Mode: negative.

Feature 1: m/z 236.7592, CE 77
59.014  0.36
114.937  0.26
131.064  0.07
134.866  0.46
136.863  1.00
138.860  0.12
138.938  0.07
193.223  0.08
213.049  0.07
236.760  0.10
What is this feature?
Likely inorganic or metal-containing ion. (p = 0.80). Retention 501 s.

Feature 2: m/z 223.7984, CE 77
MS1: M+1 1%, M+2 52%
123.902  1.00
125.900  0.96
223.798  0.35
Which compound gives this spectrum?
Likely inorganic or metal-containing ion. A better scan would help confirm this. (p = 0.78). Retention 501 s.

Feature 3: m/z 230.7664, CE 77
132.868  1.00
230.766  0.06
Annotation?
Likely inorganic or metal-containing ion. (p = 0.65). Retention 501 s.

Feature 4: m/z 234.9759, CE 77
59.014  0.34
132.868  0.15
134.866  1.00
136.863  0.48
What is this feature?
Likely inorganic or metal-containing ion. (p = 0.80) The spectrum may be mixed. Retention 501 s.

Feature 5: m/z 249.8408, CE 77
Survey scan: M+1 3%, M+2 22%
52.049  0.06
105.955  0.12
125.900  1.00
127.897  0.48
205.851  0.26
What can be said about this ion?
Likely inorganic or metal-containing ion. (p = 0.80). Retention 501 s.

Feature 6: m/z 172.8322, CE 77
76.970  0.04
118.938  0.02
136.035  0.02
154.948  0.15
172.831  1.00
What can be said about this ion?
Likely inorganic or metal-containing ion. A better scan would help confirm this. (p = 0.78). Retention 501 s.

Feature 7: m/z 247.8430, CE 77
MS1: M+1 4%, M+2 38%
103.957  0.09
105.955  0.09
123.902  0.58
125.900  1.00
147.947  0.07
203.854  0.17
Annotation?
Likely inorganic or metal-containing ion. (p = 0.80). Retention 502 s.

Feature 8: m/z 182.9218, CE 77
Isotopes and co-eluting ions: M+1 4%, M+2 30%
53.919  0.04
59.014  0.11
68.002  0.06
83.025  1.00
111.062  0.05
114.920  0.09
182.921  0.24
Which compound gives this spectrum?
Formula: undetermined. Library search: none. Retention 502 s.

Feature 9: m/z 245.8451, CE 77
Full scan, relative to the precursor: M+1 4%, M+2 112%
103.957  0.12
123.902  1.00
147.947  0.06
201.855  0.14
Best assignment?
Likely inorganic or metal-containing ion. (p = 0.80). Retention 503 s.

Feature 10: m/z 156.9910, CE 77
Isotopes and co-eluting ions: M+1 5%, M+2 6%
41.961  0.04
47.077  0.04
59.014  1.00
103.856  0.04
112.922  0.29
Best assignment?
Neutral losses: H3PO4 to 59.014. Formula: undetermined. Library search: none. Retention 503 s.

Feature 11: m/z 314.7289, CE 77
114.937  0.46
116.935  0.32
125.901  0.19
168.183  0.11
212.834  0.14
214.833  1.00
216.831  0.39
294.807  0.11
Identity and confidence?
Likely inorganic or metal-containing ion. (p = 0.80). Retention 504 s.

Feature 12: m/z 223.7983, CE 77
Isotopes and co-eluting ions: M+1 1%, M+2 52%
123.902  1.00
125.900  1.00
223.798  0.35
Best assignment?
Likely inorganic or metal-containing ion. A better scan would help confirm this. (p = 0.78). Retention 504 s.

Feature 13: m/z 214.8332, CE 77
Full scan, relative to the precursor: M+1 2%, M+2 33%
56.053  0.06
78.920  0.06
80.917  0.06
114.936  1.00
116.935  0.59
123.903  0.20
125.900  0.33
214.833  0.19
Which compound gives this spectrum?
Likely inorganic or metal-containing ion. (p = 0.80). Retention 504 s.

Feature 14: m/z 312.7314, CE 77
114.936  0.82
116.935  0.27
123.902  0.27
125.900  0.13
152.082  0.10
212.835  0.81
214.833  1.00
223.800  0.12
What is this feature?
Likely inorganic or metal-containing ion. (p = 0.80). Retention 505 s.

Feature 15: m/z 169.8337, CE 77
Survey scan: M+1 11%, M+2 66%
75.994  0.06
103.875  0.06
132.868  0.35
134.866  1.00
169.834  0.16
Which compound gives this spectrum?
Likely inorganic or metal-containing ion. (p = 0.65). Retention 505 s.

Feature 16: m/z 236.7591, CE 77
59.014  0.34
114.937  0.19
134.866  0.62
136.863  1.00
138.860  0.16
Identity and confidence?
Likely inorganic or metal-containing ion. (p = 0.80). Retention 505 s.

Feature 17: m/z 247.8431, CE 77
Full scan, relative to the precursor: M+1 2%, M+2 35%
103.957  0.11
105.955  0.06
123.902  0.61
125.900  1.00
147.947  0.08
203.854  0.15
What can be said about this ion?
Likely inorganic or metal-containing ion. (p = 0.80). Retention 506 s.

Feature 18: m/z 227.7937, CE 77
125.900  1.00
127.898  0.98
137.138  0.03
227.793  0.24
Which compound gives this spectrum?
Likely inorganic or metal-containing ion. A better scan would help confirm this. (p = 0.78). Retention 506 s.

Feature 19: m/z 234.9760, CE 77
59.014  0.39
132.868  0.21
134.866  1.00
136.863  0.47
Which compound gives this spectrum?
Likely inorganic or metal-containing ion. (p = 0.80) The spectrum may be mixed. Retention 506 s.

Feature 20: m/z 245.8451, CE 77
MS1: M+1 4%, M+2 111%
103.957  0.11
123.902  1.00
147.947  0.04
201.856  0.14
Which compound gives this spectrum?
Likely inorganic or metal-containing ion. (p = 0.80). Retention 506 s.

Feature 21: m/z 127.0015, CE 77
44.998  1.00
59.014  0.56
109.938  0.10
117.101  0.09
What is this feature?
Reads as salt cluster ion (C3H4O4Na-). (p = 0.97). Retention 506 s.

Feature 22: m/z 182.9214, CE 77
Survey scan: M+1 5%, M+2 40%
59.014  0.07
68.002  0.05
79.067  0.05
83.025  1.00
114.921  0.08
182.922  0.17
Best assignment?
Formula: undetermined. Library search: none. Retention 507 s.

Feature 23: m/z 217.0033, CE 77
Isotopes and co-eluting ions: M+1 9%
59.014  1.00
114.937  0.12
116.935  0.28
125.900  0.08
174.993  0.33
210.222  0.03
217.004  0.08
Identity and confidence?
Neutral losses: C2H2O to 174.993. Candidate ion formulas, none certain: C4H11O6P2- (49% of fragment height); C5H5N4O4S- (49% of fragment height). The first would be C4H12O6P2 as [M-H]-. Assuming C4H11O6P2-: peaks explained: 174.993 C2H9O5P2-, 59.014 C2H3O2-. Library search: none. Retention 507 s.

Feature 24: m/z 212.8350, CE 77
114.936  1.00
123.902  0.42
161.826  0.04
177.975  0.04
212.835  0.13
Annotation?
Likely inorganic or metal-containing ion. (p = 0.65). Retention 508 s.

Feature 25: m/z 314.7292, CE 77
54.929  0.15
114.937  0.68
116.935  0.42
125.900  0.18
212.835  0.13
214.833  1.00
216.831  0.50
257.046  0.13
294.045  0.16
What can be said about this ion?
Likely inorganic or metal-containing ion. (p = 0.80). Retention 508 s.

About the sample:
MS platform: Thermo Orbitrap Exploris 240
Run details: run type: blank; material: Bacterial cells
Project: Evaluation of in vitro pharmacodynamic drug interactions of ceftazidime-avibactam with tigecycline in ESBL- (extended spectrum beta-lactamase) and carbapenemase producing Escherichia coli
